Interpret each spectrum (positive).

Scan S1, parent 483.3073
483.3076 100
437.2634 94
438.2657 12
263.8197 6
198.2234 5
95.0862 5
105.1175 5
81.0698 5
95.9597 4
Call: Low-mass fragments fit 95.0862 C7H11+, 81.0698 C6H9+. No formula scored well. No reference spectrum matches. Elutes at 344 s.

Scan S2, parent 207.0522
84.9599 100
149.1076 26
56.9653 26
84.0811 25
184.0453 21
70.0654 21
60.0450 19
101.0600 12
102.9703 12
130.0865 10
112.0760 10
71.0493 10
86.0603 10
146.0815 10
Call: Low-mass fragments fit 146.0815 C6H12NO3+, 130.0865 C6H12NO2+, 112.0760 C6H10NO+, 101.0600 C5H9O2+, 86.0603 C4H8NO+, 84.0811 C5H10N+, 71.0493 C4H7O+, 70.0654 C4H8N+, 60.0450 C2H6NO+. Often a marker: 84.0811 (lysine or pipecolate immonium), 70.0654 (proline immonium); isomers are possible. No formula scored well. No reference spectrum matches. Elutes at 19 s.

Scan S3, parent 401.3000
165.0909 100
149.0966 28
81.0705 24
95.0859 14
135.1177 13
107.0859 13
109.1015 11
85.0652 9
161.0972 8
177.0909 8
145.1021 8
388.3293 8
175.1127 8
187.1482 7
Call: Low-mass fragments fit 149.0966 C10H13O+, 145.1021 C11H13+, 135.1177 C10H15+, 109.1015 C8H13+, 107.0859 C8H11+, 95.0859 C7H11+, 85.0652 C5H9O+, 81.0705 C6H9+. Ranked ion formulas (unconfirmed): C21H41N2O5+, score 0.20. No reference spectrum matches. Elutes at 328 s.

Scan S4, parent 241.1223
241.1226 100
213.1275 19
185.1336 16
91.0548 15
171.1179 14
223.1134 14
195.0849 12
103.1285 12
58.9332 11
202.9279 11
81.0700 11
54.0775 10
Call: Ion formula probably C16H17O2+. (p = 0.89). Elutes at 305 s.
Ranked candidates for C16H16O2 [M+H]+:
  CC(=O)C1C=CC=CC1(C=O)C1C=CC=CC=C1, p=9%
  2-cyclohexylnaphthalene-1,4-dione, O=C1C=C(C2CCCCC2)C(=O)c2ccccc21, p=5%
  O=C1C2CC3C(=C4C5CC6C(=O)C5CC46)C2CC13, p=4%
  other, p=82%
Peaks:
  m/z 81.0700 C6H9+
  m/z 91.0548 C7H7+
  m/z 171.1179 C13H15+ (C3H2O2 lost)
  m/z 185.1336 C14H17+ (C2O2 lost)
  m/z 213.1275 C15H17O+ (CO lost)
  m/z 241.1226 precursor

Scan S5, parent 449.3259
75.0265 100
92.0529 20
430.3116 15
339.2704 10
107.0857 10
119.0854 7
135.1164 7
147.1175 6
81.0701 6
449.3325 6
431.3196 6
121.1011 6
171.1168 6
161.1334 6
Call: Ion formula probably C27H45O5+. Another ion of the same compound would help confirm this. Much of the strong signal is not assigned to this ion. Elutes at 325 s.

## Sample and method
Species: Rattus norvegicus
MS platform: Q Exactive
Preparation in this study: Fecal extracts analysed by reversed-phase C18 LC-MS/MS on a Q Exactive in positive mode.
Sample metadata: material: feces; setting: normal light-dark cycle; treatment: control diet
Title: ONR Primary - Rat - fecal
Repository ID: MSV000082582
